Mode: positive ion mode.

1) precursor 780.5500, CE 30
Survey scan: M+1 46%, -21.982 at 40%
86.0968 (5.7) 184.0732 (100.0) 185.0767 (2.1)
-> Ion formula C42H80NNaO8P+; adduct and structure open. Class: Glycerophospholipids. This ion alone may not settle the call. Estimated probability 0.98. tR 32 s.
Peaks: 86.0968 C5H12N+

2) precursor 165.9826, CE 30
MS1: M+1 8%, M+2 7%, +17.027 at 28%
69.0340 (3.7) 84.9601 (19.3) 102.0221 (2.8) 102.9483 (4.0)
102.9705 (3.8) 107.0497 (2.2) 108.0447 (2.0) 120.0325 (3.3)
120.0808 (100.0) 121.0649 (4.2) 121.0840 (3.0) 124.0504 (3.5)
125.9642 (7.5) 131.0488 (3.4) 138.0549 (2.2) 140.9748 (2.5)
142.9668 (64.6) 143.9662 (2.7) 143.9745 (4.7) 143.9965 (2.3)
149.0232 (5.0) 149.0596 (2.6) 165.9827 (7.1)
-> Reads as chromium adduct ion (CrC4H6N2O2+). Estimated probability 0.56. tR 33 s.

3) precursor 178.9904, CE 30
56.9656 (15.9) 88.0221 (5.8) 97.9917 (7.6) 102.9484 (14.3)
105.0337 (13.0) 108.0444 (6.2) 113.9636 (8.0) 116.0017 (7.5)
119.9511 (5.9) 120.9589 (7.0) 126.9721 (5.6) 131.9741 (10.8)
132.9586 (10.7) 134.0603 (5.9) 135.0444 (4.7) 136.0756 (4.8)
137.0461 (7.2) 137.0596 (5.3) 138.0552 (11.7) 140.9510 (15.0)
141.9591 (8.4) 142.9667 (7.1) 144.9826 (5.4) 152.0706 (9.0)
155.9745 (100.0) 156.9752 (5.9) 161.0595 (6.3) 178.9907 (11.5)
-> Unknown. The spectrum may be mixed. tR 34 s.

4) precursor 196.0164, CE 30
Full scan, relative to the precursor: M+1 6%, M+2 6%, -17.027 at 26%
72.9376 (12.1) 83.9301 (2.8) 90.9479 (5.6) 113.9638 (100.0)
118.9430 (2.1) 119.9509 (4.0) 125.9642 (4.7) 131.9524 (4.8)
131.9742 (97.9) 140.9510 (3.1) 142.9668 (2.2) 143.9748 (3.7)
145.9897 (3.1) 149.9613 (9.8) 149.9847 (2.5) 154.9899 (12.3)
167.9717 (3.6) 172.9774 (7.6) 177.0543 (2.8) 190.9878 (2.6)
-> Likely inorganic or metal-containing ion. Estimated probability 0.80. tR 34 s.

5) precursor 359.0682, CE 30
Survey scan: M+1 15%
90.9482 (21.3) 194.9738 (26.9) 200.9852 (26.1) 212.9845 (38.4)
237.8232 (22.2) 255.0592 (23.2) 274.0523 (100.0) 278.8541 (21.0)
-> Likely inorganic or metal-containing ion. Estimated probability 0.65. tR 36 s.

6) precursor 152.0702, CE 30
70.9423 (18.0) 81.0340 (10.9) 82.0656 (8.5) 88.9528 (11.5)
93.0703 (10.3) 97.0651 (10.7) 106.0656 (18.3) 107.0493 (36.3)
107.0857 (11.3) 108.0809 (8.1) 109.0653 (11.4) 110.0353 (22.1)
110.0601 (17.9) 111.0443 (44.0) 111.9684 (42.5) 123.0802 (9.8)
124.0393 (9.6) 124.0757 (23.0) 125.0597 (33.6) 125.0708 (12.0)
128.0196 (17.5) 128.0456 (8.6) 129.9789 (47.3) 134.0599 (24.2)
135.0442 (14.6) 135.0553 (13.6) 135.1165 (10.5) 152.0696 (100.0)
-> Tentative composition C8H10NO2+. Estimated probability 0.89. The spectrum may be mixed. tR 39 s.
Peaks: 152.0696 C8H10NO2+ (precursor); 135.0442 C8H7O2+ (loss of NH3); 134.0599 C8H8NO+ (loss of H2O); 125.0597 C7H9O2+ (loss of HCN); 124.0757 C7H10NO+ (loss of CO); 124.0393 C6H6NO2+ (loss of C2H4); 111.0443 C6H7O2+ (loss of C2H3N); 110.0601 C6H8NO+ (loss of C2H2O); 109.0653 C7H9O+ (loss of HNCO); 108.0809 C7H10N+ (loss of CO2); 107.0493 C7H7O+ (loss of CH3NO); 106.0656 C7H8N+ (loss of CH2O2); 97.0651 C6H9O+ (loss of C2HNO); 93.0703 C7H9+ (loss of CHNO2); 82.0656 C5H8N+ (loss of C3H2O2); 81.0340 C5H5O+ (loss of C3H5NO)
Ranked candidates: Norepinephrine, NCC(O)c1ccc(O)c(O)c1 as [M+H-H2O]+ (0.07); 2,6,7,8-tetrahydro-1,2-benzoxazin-5-one, O=C1CCCC2=C1C=CNO2 as [M+H]+ (0.03); something else (0.90)

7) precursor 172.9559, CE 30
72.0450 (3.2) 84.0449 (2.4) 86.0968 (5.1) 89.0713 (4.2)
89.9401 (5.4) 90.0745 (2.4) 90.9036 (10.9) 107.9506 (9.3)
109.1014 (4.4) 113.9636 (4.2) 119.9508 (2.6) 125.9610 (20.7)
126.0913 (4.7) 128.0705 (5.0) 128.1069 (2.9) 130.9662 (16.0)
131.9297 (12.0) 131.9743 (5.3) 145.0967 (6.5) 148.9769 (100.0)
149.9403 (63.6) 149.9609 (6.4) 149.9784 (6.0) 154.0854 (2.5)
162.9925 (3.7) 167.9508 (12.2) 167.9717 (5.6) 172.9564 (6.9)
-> Likely inorganic or metal-containing ion. Estimated probability 0.80. The spectrum may be mixed. tR 43 s.

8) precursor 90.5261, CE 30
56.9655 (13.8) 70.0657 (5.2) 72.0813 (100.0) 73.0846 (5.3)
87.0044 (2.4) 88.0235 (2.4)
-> Unknown. The spectrum may be mixed. tR 45 s.

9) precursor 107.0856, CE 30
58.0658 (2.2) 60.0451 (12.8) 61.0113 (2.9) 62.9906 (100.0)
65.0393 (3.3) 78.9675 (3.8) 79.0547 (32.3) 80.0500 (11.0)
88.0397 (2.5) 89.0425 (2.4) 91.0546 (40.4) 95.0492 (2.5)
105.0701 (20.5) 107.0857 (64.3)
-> Ion formula C8H11+; adduct and structure open. The spectrum may be mixed. tR 46 s.

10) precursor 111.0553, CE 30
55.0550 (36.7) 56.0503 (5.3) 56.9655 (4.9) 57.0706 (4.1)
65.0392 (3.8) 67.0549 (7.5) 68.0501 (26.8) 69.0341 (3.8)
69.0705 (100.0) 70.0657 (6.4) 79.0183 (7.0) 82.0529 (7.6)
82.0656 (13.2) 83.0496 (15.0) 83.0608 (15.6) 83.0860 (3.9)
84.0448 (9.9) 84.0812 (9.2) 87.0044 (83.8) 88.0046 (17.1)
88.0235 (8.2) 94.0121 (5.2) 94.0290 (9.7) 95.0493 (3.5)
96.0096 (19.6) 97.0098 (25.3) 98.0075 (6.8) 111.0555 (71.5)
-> Tentative composition C5H7N2O+. The call may need more than this one scan. Much of the strong signal is not assigned to this ion. The spectrum may be mixed. tR 46 s.

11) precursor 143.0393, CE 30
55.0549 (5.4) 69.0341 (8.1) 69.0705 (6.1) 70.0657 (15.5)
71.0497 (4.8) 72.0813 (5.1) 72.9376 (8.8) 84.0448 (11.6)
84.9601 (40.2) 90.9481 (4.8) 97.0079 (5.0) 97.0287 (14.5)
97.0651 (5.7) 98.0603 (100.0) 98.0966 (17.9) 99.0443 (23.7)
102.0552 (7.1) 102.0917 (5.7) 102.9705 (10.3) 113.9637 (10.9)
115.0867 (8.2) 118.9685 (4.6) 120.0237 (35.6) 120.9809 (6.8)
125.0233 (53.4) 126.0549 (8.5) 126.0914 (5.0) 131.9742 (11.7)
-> Small ions: 98.0603 C5H8NO+, 97.0651 C6H9O+, 84.0448 C4H6NO+, 70.0657 C4H8N+, 69.0705 C5H9+, 69.0341 C4H5O+, 55.0549 C4H7+. Possible markers: 70.0657 (proline immonium). The spectrum may be mixed. tR 53 s.

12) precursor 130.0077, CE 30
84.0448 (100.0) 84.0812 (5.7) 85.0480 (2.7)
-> No confident match or formula. The spectrum may be mixed. tR 57 s.

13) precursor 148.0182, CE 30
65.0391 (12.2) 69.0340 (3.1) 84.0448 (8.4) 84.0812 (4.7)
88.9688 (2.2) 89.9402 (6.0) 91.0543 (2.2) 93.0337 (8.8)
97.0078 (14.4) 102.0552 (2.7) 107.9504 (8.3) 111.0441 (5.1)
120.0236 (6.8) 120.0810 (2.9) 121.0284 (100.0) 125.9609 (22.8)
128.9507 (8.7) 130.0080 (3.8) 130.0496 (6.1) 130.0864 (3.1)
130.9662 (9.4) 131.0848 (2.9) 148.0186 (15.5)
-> Small ions: 84.0448 C4H6NO+, 65.0391 C5H5+. The spectrum may be mixed. tR 60 s.

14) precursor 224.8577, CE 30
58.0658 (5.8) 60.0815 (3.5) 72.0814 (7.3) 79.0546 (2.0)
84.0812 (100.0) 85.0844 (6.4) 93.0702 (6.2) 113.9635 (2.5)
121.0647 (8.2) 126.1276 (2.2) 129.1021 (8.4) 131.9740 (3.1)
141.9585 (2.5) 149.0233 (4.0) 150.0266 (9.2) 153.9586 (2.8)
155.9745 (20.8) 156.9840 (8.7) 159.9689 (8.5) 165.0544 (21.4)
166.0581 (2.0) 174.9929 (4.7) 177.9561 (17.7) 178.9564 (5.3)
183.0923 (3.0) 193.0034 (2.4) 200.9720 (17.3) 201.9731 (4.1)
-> Unknown. The spectrum may be mixed. tR 67 s.

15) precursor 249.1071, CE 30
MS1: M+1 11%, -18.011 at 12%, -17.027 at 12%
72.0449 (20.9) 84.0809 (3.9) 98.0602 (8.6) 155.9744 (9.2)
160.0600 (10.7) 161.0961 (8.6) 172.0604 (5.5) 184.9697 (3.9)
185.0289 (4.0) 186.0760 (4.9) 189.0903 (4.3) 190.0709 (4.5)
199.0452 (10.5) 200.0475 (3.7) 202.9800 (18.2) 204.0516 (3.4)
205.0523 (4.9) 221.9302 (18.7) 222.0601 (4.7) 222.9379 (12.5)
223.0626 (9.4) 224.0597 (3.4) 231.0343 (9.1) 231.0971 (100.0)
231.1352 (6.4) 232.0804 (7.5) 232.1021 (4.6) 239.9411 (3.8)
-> Losses from the precursor: H2O to 231.0971. Tentative formulas, best first: C9H17N2O6+ 0.79. The first would be C9H16N2O6 as [M+H]+. Assuming C9H17N2O6+: main product ions: 231.0971 C9H15N2O5+, 190.0709 C7H12NO5+, 186.0760 C8H12NO4+, 172.0604 C7H10NO4+, 160.0600 C6H10NO4+, 98.0602 C5H8NO+, 72.0449 C3H6NO+. tR 68 s.

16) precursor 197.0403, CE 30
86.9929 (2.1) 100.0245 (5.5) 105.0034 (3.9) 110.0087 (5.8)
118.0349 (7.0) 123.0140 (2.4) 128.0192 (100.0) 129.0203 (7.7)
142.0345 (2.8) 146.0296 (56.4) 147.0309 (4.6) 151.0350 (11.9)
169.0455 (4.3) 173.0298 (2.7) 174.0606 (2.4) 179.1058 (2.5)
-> Reads as magnesium adduct ion (MgC6H9N2O4+). Estimated probability 0.82. tR 72 s.

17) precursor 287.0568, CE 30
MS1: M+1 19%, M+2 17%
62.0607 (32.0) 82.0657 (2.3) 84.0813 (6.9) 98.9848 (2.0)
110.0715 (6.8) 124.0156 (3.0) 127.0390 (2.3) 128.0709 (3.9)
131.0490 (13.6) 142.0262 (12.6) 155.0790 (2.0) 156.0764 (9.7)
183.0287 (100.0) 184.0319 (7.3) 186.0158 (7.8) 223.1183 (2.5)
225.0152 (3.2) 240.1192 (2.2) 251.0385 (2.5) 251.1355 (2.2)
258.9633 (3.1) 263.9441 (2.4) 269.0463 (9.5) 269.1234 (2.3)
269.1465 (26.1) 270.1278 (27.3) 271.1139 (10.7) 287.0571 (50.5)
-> Small ions: 110.0715 C5H8N3+, 84.0813 C5H10N+, 62.0607 C2H8NO+. Tentative formulas, best first: C11H12N4NaO2S+ 0.10. tR 77 s.

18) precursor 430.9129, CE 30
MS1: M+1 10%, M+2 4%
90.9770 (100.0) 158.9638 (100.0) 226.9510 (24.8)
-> Reads as salt cluster ion (C6H6O12Na7+). Estimated probability 0.84. tR 79 s.

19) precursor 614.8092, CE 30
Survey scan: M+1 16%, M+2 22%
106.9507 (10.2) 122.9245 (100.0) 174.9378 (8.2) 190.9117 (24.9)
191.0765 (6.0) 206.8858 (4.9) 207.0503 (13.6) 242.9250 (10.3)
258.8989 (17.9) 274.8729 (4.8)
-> Likely inorganic or metal-containing ion. Estimated probability 0.80. tR 82 s.

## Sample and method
Species: Mus musculus
Acquired on: Thermo Q Exactive Orbitrap
Material: kidney
Time: day 21 after surgery
Method: positive mode
Strain: C57BL/6
Treatment: unilateral ischemia-reperfusion (UIR)
Sample: chromatography: Reversed phase; ACQUITY UPLC® HSS T3 column
Study: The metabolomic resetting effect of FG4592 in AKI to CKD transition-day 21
